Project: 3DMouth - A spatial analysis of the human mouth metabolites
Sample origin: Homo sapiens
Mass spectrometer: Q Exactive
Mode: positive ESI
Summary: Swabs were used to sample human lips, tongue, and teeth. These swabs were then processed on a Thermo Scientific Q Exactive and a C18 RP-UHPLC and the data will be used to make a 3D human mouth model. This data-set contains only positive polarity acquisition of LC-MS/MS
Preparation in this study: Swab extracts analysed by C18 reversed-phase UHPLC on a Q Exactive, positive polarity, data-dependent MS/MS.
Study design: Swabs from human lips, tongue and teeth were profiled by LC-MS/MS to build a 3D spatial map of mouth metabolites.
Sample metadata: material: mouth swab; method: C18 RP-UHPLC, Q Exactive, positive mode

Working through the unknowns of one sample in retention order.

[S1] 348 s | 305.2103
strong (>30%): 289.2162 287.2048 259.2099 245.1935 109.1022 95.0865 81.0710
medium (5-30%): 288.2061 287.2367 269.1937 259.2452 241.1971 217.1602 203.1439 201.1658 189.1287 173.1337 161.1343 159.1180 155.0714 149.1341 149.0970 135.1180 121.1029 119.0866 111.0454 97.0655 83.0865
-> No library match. No formula scored well. Low-mass fragments fit 109.1022 C8H13+, 95.0865 C7H11+, 81.0710 C6H9+.

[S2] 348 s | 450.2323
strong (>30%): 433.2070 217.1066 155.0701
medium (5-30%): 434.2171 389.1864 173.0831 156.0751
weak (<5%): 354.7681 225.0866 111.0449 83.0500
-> [2M+NH4]+ of C10H16O5; best candidate, uncertain: Lactone G (AA-DEG), O=C1CCCCC(=O)OCCOCCO1. Another ion of the same compound would help confirm this. Confidence 0.58.

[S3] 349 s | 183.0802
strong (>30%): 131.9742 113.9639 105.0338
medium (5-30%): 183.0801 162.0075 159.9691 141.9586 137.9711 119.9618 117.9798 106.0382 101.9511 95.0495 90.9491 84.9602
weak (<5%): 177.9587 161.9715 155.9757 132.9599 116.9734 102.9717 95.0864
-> [M+H]+ of C13H10O: Benzophenone, O=C(c1ccccc1)c1ccccc1. Some main peaks are unassigned, so the spectrum may be mixed.

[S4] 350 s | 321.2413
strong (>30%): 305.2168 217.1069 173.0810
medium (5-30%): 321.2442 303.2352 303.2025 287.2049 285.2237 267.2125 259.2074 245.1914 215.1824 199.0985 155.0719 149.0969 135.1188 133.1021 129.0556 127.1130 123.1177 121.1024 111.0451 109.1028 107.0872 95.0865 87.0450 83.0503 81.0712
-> C20H33O3+; most likely C20H32O3 as [M+H]+. No structure assigned. Some main peaks are unassigned, so the spectrum may be mixed.

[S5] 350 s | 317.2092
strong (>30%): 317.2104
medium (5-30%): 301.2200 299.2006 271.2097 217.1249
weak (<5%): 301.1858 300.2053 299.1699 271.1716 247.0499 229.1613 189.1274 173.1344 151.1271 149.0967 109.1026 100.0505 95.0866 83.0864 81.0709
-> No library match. No formula scored well. Precursor loses H2O to 299.2006. Low-mass fragments fit 95.0866 C7H11+, 83.0864 C6H11+, 81.0709 C6H9+.

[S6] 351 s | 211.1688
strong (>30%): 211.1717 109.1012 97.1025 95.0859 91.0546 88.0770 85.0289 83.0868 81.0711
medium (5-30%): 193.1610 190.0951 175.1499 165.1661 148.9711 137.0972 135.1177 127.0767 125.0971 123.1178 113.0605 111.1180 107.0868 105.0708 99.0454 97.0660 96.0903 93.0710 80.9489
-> C13H23O2+; most likely C13H22O2 as [M+H]+. No structure assigned. Confidence 0.78.

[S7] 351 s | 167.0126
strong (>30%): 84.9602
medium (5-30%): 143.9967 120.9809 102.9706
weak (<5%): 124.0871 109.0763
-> Likely inorganic or metal-containing ion. Confidence 0.80.

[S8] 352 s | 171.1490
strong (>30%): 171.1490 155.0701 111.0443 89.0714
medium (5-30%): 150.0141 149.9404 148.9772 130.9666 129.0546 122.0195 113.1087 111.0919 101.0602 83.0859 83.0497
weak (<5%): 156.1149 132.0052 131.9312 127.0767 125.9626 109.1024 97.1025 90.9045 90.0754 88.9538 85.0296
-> C9H19N2O+; most likely C9H18N2O as [M+H]+. No structure assigned.

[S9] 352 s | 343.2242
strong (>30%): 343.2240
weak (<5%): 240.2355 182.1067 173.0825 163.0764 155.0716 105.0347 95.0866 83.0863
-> Tentative composition C20H32NaO3+. Confidence 0.66.

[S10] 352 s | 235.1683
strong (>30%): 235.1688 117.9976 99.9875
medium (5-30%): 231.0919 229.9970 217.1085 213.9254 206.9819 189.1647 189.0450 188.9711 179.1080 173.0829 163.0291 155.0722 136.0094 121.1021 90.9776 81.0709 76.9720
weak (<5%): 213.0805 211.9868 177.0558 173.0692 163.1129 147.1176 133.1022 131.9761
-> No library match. No formula scored well. Precursor loses CH2O2 to 189.1647, C4H8 to 179.1080. Low-mass fragments fit 147.1176 C11H15+, 121.1021 C9H13+, 81.0709 C6H9+.

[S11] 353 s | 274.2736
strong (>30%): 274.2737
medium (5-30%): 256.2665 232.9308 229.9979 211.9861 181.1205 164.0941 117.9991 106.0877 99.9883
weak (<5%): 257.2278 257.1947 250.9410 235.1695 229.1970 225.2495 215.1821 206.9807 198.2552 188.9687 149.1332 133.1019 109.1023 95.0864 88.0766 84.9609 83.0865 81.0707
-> Ion formula C16H36NO2+; adduct and structure open.

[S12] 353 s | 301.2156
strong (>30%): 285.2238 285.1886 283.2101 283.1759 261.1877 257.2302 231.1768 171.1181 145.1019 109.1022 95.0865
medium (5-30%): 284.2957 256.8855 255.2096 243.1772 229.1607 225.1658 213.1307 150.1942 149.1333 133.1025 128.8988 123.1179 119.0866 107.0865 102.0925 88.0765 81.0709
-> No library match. No formula scored well. Low-mass fragments fit 145.1019 C11H13+, 109.1022 C8H13+, 95.0865 C7H11+.

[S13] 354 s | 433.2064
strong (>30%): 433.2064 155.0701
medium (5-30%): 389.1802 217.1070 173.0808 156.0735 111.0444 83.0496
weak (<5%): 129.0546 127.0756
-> [M+H]+ of C20H32O10; best candidate, uncertain: 1,4,7,14,17,20-hexaoxacyclohexacosane-8,13,21,26-tetrone, O=C1CCCCC(=O)OCCOCCOC(=O)CCCCC(=O)OCCOCCO1. Confidence 0.67.
Structure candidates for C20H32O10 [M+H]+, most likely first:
- 1,4,7,14,17,20-hexaoxacyclohexacosane-8,13,21,26-tetrone, O=C1CCCCC(=O)OCCOCCOC(=O)CCCCC(=O)OCCOCCO1: 67%
- other: 33%

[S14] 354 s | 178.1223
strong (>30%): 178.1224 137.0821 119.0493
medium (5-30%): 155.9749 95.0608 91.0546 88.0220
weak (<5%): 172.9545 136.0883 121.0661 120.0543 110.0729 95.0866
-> Ion formula C11H16NO+; adduct and structure open. A better scan would help confirm this. Confidence 0.97.

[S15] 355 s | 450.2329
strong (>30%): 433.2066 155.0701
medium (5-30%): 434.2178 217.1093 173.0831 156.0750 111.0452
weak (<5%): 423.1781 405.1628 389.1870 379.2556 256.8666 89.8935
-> [2M+NH4]+ of C10H16O5; best candidate, uncertain: Lactone G (AA-DEG), O=C1CCCCC(=O)OCCOCCO1. Another ion of the same compound would help confirm this. Confidence 0.58.

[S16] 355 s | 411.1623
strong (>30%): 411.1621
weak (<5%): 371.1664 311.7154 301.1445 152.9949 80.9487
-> Tentative composition C18H28NaO9+. Another ion of the same compound would help confirm this.

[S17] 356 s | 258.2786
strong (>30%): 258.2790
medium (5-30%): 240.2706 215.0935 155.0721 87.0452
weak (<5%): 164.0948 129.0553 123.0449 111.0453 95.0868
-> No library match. No formula scored well. Precursor loses H2O to 240.2706.

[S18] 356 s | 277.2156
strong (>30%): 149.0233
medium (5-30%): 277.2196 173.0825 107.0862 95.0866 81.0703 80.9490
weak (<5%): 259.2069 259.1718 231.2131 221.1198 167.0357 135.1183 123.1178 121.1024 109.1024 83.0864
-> Tentative composition C18H29O2+. A better scan would help confirm this. Some main peaks are unassigned, so the spectrum may be mixed.

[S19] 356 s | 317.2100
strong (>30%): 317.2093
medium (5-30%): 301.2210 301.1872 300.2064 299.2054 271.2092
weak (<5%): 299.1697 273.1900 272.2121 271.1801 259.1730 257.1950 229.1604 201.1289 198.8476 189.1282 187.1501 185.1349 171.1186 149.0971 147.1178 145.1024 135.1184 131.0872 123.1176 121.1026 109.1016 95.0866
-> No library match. No formula scored well. Low-mass fragments fit 149.0971 C10H13O+, 123.1176 C9H15+, 109.1016 C8H13+.
